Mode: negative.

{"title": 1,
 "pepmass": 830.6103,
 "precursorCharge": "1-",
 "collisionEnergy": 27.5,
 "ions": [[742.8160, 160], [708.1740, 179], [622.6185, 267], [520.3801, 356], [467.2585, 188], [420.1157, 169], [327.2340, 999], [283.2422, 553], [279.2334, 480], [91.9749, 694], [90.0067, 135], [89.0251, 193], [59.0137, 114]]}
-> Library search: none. No confident formula. Low-mass fragments fit 89.0251 C3H5O3-, 59.0137 C2H3O2-. Possible markers: 89.0251 (lactate). It comes off at 16.1 min.

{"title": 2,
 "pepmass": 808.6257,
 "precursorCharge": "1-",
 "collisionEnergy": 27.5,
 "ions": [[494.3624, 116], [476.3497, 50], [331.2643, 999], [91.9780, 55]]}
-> Peaks explained: 494.3624 C25H53NO6P-, 476.3497 C25H51NO5P-, 331.2643 C22H35O2-. Tentatively the lipid PE O-42:4 (C47H88NO7P, [M-H]-). (p = 0.53). It comes off at 16.2 min.

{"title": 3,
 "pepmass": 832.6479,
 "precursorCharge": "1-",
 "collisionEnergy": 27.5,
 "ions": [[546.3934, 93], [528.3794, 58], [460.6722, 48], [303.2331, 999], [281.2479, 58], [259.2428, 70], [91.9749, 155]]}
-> Tentatively the lipid HexCer 41:1;O2 (C47H91NO8, [M+Cl]-). Another ion of the same compound would help confirm this. (p = 0.65). It comes off at 16.3 min.

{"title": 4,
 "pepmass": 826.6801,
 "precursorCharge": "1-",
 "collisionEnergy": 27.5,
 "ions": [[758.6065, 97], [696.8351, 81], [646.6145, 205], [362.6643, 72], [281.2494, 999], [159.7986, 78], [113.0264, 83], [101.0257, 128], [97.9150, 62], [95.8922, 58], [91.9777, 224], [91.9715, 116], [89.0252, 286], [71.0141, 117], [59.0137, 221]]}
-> Ion formula probably C48H92NO9-. Another ion of the same compound would help confirm this. (p = 0.72). It comes off at 16.6 min.

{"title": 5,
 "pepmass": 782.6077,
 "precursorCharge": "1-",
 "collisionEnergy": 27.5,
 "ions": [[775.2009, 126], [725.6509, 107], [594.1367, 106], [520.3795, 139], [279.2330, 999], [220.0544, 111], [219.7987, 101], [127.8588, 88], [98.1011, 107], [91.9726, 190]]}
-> Fragment formulas: 520.3795 C27H55NO6P-, 279.2330 C18H31O2-. Likely formula C45H86NO7P ([M-H]-, ion C45H85NO7P-). (p = 0.73). It comes off at 16.8 min.

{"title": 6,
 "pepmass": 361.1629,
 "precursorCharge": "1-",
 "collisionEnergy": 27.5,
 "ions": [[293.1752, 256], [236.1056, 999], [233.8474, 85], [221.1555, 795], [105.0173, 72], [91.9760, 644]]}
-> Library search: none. Ranked ion formulas (unconfirmed): C20H25O6-, score 0.42. It comes off at 16.8 min.

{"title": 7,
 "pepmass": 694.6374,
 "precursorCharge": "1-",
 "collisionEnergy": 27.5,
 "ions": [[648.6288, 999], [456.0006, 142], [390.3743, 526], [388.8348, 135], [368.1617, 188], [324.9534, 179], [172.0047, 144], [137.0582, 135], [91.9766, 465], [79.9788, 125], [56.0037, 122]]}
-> Composition C43H84NO5-; not identified further. It comes off at 17.0 min.

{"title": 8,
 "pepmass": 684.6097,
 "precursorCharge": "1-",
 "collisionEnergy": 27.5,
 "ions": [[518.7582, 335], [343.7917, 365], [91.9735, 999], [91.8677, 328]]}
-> Reads as inorganic or metal-containing ion. (p = 0.65). It comes off at 17.0 min.

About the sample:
Organism: Mus musculus
Mass spectrometer: Thermo Q Exactive Orbitrap
Medium: control diet
Treatment: dimethyl fumarate
Material: blood plasma
Run details: diet: ctrl; sample source: Plasma
Dataset: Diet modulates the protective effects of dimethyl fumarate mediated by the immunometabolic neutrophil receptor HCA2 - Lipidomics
